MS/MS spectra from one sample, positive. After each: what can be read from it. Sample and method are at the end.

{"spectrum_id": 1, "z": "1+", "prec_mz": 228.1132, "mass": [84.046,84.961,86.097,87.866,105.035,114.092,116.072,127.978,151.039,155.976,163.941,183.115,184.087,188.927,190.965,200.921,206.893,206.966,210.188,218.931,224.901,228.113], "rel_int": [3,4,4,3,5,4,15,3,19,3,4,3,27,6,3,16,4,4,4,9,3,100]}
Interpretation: Best ion formula, uncertain: C11H15N3NaO+. Another ion of the same compound would help confirm this. Retention 1.0 min.

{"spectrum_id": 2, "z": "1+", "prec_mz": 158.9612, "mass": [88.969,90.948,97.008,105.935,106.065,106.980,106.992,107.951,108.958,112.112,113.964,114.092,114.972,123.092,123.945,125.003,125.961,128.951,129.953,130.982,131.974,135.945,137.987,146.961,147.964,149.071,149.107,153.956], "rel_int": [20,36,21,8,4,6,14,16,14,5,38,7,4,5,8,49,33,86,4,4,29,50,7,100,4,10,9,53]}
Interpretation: Reads as inorganic or metal-containing ion. Estimated probability 0.80. Retention 1.0 min.

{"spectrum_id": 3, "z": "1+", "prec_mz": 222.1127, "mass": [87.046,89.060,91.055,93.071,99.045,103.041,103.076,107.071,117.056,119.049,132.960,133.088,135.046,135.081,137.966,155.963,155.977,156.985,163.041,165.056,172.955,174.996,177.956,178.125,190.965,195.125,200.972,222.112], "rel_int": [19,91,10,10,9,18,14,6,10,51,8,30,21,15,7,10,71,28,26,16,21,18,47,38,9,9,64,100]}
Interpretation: Best ion formula, uncertain: C12H16NO3+. A better scan would help confirm this. Estimated probability 0.87. Retention 1.0 min.
Fragment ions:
87.046 C4H7O2+
91.055 C7H7+
93.071 C7H9+
99.045 C5H7O2+
103.041 C4H7O3+
103.076 C5H11O2+
107.071 C4H11O3+
117.056 C5H9O3+
119.049 C8H7O+
135.046 C8H7O2+ (loss of C4H9NO)
135.081 C9H11O+ (loss of C3H5NO2)
163.041 C9H7O3+ (loss of C3H9N)
165.056 C9H9O3+ (loss of C3H7N)
178.125 C11H16NO+ (loss of CO2)
222.112 precursor

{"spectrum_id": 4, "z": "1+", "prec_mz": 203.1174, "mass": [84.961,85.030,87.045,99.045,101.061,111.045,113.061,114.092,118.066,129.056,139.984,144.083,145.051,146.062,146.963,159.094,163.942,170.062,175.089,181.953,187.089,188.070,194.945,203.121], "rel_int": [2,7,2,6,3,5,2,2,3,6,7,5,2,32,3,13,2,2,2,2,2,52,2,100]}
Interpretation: Best ion formula, uncertain: C12H15N2O+. A better scan would help confirm this. Retention 1.1 min.

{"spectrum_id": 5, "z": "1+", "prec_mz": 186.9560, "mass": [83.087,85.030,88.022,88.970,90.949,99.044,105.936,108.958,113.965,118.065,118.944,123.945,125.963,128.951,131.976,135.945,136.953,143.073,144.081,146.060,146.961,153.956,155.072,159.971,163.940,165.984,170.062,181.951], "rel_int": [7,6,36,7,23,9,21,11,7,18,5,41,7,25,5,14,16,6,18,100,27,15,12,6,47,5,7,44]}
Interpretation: Reads as inorganic or metal-containing ion. Estimated probability 0.80. Retention 1.1 min.

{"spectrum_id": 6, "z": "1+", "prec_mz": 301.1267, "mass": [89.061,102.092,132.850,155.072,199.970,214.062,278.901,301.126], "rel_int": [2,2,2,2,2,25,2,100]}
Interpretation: Likely formula C13H18N4O3 ([M+Na]+, ion C13H18N4NaO3+). Another ion of the same compound would help confirm this. Estimated probability 0.82. Retention 1.0 min.
Fragment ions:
102.092 C5H12NO+
301.126 precursor

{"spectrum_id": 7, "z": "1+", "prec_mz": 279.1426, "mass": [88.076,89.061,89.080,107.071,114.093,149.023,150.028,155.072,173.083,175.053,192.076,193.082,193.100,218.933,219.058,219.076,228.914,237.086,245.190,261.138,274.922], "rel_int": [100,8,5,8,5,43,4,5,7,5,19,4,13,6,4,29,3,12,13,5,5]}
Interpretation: Likely formula C13H18N4O3 ([M+H]+, ion C13H19N4O3+). Estimated probability 0.88. Retention 1.1 min.
Fragment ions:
88.076 C4H10NO+
107.071 C4H11O3+
114.093 C6H12NO+
149.023 C8H5O3+
173.083 C9H9N4+
175.053 C9H7N2O2+
192.076 C9H10N3O2+ (loss of C4H9NO)
193.100 C10H13N2O2+ (loss of C3H6N2O)
219.076 C11H11N2O3+ (loss of C2H8N2)
261.138 C13H17N4O2+ (loss of H2O)

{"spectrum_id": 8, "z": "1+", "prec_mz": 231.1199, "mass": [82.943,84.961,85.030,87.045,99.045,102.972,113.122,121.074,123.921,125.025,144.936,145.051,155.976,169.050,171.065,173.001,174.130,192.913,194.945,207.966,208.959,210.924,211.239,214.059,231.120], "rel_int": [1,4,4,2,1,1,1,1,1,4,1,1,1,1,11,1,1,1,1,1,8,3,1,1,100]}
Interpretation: Best ion formula, uncertain: C9H20NaO5+. A better scan would help confirm this. Retention 1.0 min.

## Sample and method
Organism or sample type: Homo sapiens
Mass spectrometer: Q Exactive
Preparation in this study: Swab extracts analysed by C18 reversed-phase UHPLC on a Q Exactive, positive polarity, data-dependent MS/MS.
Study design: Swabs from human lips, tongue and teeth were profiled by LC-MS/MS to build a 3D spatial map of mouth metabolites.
Material: mouth swab
Method: C18 RP-UHPLC, Q Exactive, positive mode
Data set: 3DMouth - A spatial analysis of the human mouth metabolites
Tags: Human, Swab, Mouth, Teeth
